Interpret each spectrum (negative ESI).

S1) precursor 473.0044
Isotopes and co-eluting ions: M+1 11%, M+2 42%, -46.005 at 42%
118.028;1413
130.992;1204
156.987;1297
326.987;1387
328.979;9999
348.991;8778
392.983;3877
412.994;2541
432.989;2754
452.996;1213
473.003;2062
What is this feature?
Reads as metal adduct ion. Confidence 0.57. Observed at 845 s. Energy setting: 30.

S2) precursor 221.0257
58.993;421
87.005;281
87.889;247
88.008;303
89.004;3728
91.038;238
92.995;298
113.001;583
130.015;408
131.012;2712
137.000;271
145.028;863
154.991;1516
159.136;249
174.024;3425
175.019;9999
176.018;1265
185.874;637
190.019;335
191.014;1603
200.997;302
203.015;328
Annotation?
Mass differences fit CH2O to 191.014, CH2O2 to 175.019. No formula scored well. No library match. Observed at 844 s. Energy setting: 30.

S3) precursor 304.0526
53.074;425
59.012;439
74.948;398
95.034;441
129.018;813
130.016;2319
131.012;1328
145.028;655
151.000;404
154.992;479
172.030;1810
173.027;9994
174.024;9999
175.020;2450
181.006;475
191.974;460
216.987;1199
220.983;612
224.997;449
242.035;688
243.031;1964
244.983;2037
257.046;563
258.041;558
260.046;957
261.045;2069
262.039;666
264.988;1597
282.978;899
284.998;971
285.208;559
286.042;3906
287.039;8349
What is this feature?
Mass differences fit HNCO to 261.045. No formula scored well. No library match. Observed at 844 s. Energy setting: 30.

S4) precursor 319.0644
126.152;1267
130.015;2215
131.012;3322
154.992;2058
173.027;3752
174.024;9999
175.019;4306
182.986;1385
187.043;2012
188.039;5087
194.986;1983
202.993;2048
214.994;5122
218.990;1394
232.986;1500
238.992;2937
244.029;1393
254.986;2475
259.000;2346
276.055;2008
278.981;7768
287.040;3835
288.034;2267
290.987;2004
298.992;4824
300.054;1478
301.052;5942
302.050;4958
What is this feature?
Mass differences fit H2O to 301.052, C2H5NO2 to 244.029. No formula scored well. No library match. Observed at 852 s. Energy setting: 30.

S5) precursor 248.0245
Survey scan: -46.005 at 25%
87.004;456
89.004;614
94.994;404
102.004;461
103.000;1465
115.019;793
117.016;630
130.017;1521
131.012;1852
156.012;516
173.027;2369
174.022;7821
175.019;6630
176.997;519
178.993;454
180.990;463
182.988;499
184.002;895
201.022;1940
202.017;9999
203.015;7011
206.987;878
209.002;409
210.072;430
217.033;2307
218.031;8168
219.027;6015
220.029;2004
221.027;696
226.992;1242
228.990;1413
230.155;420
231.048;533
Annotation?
Mass differences fit CH2O2 to 202.017, C2H2O3 to 174.022. No formula scored well. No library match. Observed at 849 s. Energy setting: 30.

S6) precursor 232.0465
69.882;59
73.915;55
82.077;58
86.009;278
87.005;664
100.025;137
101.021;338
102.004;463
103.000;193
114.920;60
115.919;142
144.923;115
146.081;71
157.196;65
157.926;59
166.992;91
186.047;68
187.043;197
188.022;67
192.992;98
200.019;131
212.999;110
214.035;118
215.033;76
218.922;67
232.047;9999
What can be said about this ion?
Mass differences fit H2O to 214.035, CH4O to 200.019. No formula scored well. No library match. Observed at 839 s. Energy setting: 30.

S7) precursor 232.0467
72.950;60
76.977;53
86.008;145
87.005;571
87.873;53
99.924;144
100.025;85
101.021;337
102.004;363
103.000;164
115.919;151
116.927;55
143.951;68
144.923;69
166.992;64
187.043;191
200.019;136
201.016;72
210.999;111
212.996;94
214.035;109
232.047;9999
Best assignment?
Mass differences fit H2O to 214.035, CH4O to 200.019. No formula scored well. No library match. Observed at 850 s. Energy setting: 30.

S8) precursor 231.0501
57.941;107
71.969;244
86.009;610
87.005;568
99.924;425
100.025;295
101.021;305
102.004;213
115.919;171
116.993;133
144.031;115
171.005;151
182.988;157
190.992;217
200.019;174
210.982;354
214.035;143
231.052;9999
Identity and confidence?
Likely magnesium adduct ion: MgC10H8N4Na-. Confidence 0.56. Observed at 853 s. Energy setting: 30.

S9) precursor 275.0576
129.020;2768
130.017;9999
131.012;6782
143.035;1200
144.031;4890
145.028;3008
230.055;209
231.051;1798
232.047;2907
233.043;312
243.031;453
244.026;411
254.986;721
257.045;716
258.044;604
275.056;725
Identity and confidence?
Likely nickel adduct ion: NiC12H15N3O-. Confidence 0.51. Observed at 848 s. Energy setting: 30.

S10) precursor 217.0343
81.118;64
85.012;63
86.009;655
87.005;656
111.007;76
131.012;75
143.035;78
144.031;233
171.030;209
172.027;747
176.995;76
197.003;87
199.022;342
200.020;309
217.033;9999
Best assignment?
Mass differences fit H2O to 199.022. No formula scored well. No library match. Observed at 847 s. Energy setting: 30.

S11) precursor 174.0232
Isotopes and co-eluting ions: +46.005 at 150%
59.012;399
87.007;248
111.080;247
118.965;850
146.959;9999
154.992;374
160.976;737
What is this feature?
Reads as inorganic or metal-containing ion. Confidence 0.80. Observed at 842 s. Energy setting: 30.

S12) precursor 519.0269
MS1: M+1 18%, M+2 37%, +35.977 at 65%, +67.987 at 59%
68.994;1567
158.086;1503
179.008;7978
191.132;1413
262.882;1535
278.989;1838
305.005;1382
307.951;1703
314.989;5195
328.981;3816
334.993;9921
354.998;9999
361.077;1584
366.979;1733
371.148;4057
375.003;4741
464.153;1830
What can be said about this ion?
Candidate ion formulas, none certain: C22H16ClN2O9S-, score 0.28. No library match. Observed at 840 s. Energy setting: 30.

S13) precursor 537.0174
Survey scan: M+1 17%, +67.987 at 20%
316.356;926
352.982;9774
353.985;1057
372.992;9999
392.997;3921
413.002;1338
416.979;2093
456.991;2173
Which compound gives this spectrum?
Candidate ion formulas, none certain: C13H19N2O17P2-, score 0.27. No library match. Observed at 840 s. Energy setting: 30.

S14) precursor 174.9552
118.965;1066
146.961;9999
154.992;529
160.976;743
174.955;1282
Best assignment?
Likely calcium adduct ion: CaC3H3O6-. This scan alone may not settle the call. Confidence 0.86. Observed at 842 s. Energy setting: 30.

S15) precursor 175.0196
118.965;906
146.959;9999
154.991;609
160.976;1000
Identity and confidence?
Reads as inorganic or metal-containing ion. Confidence 0.80. Observed at 844 s. Energy setting: 30.

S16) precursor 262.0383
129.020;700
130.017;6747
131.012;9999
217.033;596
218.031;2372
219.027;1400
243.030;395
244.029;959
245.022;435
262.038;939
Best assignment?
Reads as metal adduct ion. Confidence 0.60. Observed at 852 s. Energy setting: 30.

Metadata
Organism: Homo sapiens
Instrument: Agilent 6545 QTOF
Preparation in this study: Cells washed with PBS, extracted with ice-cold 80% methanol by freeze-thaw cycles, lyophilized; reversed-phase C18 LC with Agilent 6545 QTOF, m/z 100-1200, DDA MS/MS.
Genotype: control (empty vector)
Extract: 80% methanol
Material: breast cancer cells
Strain: MDA-MB-231
This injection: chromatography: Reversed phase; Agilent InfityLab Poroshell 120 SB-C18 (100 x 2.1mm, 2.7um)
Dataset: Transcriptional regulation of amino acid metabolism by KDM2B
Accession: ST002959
